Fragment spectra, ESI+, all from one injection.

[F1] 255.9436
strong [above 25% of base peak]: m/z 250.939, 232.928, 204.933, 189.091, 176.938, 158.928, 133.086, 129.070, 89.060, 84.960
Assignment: Likely inorganic or metal-containing ion. Elutes at 3.3 min.

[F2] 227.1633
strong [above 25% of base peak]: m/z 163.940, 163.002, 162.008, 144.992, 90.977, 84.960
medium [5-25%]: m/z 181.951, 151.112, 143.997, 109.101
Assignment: Ion formula probably C13H23O3+. This ion alone may not settle the call. Much of the strong signal is not assigned to this ion. Elutes at 3.3 min.

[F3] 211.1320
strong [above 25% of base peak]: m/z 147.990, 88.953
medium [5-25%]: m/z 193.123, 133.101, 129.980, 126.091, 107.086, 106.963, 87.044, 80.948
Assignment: Peaks explained: 193.123 C12H17O2+, 133.101 C10H13+, 107.086 C8H11+, 87.044 C4H7O2+. Likely formula C12H18O3 ([M+H]+, ion C12H19O3+). Much of the strong signal is not assigned to this ion. Elutes at 3.3 min.

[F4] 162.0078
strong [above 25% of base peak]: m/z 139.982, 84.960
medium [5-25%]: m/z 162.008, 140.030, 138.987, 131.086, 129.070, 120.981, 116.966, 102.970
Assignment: Likely inorganic or metal-containing ion. Elutes at 3.3 min.

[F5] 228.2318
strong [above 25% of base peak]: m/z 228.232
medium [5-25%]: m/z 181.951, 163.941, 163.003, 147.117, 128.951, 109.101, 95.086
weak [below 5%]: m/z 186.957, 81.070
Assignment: Ion formula probably C14H30NO+. This scan alone may not settle the call. Elutes at 3.3 min.

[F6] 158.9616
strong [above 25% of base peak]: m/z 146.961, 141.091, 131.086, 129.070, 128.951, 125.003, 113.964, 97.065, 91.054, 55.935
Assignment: Reads as iron adduct ion (FeC3H5NO3+). Elutes at 3.3 min.

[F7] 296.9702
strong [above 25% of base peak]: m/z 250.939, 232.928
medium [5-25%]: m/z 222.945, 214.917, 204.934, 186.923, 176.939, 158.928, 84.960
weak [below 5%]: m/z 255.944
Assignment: Likely inorganic or metal-containing ion. Elutes at 3.3 min.

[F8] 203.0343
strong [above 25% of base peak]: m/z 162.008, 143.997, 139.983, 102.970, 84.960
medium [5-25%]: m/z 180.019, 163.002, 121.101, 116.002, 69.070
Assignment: Reads as calcium adduct ion (CaC5H11N2O4+). Elutes at 3.3 min.

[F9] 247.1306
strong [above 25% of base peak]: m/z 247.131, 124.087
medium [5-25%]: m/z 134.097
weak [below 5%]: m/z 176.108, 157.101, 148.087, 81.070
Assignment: Likely formula C11H14N6O ([M+H]+, ion C11H15N6O+). Elutes at 3.3 min.

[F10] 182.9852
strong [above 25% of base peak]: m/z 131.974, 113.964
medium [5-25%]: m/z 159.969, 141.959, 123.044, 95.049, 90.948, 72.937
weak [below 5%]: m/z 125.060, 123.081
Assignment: Likely inorganic or metal-containing ion. Elutes at 3.3 min.

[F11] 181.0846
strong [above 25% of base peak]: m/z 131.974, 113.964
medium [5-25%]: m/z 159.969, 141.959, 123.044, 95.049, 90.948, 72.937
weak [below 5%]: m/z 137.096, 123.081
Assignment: Likely inorganic or metal-containing ion. Elutes at 3.4 min.

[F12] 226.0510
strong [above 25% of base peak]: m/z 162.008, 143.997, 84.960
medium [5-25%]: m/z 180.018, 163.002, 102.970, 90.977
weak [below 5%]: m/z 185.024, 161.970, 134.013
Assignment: Reads as calcium adduct ion (CaC7H12N3O3+). Elutes at 3.4 min.

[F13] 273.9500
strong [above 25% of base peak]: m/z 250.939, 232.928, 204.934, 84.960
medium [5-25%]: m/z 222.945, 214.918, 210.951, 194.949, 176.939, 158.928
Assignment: Likely inorganic or metal-containing ion. Elutes at 3.4 min.

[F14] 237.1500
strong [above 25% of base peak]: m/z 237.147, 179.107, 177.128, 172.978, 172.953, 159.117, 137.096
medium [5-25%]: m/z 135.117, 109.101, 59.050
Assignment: Mass differences fit C2H4O2 to 177.128. Low-mass fragments fit 159.117 C12H15+, 109.101 C8H13+, 59.050 C3H7O+. Elutes at 3.4 min.

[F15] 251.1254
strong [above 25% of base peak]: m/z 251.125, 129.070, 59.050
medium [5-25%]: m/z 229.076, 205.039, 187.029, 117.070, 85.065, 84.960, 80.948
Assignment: Low-mass fragments fit 59.050 C3H7O+. Elutes at 3.4 min.

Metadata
Mass spectrometer: Q Exactive
Method: C18 positive ESI, Q Exactive
Run type: blank
Dataset: Amerindians UrbanizationGradient
